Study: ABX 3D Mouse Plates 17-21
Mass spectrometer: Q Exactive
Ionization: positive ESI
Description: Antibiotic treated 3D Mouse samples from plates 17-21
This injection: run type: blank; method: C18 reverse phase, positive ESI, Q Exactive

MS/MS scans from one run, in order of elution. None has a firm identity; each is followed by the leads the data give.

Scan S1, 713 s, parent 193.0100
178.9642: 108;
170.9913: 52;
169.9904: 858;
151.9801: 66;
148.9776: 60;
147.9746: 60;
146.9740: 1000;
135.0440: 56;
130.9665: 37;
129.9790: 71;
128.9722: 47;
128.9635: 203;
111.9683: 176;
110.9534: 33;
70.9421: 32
Reads as inorganic or metal-containing ion. Confidence 0.80.

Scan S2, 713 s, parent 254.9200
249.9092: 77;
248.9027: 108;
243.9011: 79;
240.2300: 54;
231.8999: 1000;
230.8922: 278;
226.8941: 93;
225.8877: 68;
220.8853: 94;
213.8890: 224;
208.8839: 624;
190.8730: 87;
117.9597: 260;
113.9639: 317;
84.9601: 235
Reads as inorganic or metal-containing ion. Confidence 0.80.

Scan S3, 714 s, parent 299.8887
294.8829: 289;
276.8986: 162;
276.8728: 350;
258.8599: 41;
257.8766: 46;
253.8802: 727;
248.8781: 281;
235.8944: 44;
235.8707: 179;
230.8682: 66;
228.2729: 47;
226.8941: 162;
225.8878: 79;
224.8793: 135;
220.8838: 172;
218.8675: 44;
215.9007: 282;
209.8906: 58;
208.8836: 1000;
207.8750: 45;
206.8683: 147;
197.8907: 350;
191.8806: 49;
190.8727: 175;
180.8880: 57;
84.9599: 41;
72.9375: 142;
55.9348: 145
Reads as inorganic or metal-containing ion. Confidence 0.80.

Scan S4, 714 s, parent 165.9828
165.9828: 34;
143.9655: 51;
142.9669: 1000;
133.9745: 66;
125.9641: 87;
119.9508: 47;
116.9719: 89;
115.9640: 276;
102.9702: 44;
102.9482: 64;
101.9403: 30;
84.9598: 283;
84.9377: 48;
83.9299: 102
Reads as inorganic or metal-containing ion. Confidence 0.80.

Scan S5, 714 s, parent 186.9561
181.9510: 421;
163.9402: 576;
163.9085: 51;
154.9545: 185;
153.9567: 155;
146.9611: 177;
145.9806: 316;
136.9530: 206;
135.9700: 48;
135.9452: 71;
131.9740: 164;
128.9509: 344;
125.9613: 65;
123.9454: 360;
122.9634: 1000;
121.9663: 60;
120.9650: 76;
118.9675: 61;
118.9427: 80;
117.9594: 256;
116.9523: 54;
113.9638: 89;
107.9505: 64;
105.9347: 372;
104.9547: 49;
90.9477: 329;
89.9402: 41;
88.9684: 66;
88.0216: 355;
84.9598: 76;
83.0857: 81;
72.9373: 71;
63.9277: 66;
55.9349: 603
Reads as inorganic or metal-containing ion. Confidence 0.80.

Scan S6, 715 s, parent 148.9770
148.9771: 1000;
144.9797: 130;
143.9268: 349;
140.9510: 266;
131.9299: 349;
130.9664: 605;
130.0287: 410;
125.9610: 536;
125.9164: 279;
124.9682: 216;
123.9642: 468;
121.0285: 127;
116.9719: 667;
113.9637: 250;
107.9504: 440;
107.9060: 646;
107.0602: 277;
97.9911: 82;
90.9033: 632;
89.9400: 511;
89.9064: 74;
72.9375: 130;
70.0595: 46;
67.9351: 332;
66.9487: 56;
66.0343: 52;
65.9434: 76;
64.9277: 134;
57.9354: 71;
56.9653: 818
Reads as inorganic or metal-containing ion. Confidence 0.80.

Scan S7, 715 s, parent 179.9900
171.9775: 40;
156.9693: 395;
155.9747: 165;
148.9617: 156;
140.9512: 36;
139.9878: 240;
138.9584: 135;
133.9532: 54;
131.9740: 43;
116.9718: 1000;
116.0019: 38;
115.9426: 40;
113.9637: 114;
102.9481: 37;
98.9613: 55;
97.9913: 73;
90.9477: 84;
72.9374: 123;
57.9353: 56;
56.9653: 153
Reads as inorganic or metal-containing ion. Confidence 0.80.

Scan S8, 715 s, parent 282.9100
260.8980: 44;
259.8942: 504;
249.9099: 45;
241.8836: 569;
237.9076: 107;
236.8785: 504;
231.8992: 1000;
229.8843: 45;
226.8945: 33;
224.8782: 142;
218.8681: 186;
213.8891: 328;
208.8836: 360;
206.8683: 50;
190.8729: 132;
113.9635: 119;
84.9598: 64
Reads as inorganic or metal-containing ion. Confidence 0.80.

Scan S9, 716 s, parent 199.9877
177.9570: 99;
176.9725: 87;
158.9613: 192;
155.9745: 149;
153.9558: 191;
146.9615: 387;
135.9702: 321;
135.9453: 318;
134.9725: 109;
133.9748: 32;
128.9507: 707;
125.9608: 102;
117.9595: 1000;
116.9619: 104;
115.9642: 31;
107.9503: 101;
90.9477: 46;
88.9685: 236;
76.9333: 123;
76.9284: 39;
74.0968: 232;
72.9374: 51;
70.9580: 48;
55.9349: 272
Reads as inorganic or metal-containing ion. Confidence 0.80.

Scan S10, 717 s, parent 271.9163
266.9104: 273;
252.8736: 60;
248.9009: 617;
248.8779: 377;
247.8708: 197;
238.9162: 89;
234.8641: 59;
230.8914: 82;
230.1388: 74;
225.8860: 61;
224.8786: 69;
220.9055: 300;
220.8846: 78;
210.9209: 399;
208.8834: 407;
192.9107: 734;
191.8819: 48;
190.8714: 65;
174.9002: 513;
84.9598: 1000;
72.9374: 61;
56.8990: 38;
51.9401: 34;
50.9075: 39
Reads as inorganic or metal-containing ion. Confidence 0.80.

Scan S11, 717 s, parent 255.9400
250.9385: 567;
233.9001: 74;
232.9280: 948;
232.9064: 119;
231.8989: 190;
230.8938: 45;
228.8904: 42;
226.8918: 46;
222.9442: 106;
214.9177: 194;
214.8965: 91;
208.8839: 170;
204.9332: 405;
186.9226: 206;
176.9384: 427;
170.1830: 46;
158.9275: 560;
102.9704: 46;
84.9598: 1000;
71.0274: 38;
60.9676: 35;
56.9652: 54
Reads as inorganic or metal-containing ion. Confidence 0.80.

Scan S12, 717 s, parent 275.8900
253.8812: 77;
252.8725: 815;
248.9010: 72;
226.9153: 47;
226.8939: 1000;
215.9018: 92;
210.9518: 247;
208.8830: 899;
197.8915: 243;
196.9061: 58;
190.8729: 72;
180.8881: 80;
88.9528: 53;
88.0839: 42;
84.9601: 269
Reads as inorganic or metal-containing ion. Confidence 0.80.

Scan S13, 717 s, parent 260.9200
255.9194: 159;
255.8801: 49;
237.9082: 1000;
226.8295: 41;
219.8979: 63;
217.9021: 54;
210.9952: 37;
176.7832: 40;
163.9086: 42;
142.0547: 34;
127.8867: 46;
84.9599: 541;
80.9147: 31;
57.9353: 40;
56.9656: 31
Reads as inorganic or metal-containing ion. Confidence 0.80.

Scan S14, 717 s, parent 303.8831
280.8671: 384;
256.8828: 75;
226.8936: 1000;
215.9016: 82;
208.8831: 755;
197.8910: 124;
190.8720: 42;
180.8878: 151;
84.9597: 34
Reads as inorganic or metal-containing ion. Confidence 0.80.

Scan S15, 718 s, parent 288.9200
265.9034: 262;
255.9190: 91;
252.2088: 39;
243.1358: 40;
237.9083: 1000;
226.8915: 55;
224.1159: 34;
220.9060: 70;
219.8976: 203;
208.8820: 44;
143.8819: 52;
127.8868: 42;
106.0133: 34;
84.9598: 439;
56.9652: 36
Reads as inorganic or metal-containing ion. Confidence 0.80.
